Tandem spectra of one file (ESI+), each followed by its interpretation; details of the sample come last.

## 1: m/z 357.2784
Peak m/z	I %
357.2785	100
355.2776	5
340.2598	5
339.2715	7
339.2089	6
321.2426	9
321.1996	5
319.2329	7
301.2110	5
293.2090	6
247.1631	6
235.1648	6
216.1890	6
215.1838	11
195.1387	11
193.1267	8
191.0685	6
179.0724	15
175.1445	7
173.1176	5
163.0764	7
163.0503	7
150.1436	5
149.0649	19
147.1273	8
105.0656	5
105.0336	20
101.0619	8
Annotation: Tentative composition C24H37O2+. Elutes at 5.4 min.

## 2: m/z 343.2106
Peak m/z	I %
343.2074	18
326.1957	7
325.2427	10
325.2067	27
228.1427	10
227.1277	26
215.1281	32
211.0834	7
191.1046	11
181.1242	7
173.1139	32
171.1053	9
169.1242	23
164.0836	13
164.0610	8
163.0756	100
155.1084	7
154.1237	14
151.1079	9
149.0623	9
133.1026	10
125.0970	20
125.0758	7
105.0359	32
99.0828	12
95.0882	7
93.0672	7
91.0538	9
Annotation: Fragments with one fitting formula: 169.1242 C10H17O2+, 155.1084 C9H15O2+. Elutes at 5.4 min.

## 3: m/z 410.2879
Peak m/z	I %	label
410.2865	100	precursor
394.2752	8
392.2744	18
374.2626	7
364.2878	7	C22H38NO3+
358.2814	7
315.0910	6
265.2415	7
264.2469	15
263.2269	19
245.2273	15	C18H29+
229.1667	6
224.2058	6
191.1332	6
161.1367	6
148.0615	77	C5H10NO4+
139.1519	7
131.0319	9
130.0510	39	C5H8NO3+
127.1117	8	C8H15O+
125.0956	6	C8H13O+
102.0420	8
100.0769	6	C5H10NO+
99.0783	7
97.1006	8	C7H13+
95.0880	21
95.0626	6
84.0453	9	C4H6NO+
Annotation: C23H40NO5+; most likely C23H39NO5 as [M+H]+. No structure assigned. Class: Carboxylic acids and derivatives. Elutes at 5.4 min.

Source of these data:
Source: Homo sapiens
Instrument: maXis
Preparation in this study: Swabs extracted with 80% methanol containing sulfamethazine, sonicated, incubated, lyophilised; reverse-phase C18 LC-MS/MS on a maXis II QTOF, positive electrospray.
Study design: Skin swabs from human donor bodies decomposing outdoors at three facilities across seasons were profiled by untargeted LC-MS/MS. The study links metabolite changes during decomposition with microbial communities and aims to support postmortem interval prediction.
Treatment: decomposition of donor body outdoors
Clinical group: deceased
Extract: 80% methanol
Material: skin swab
Method: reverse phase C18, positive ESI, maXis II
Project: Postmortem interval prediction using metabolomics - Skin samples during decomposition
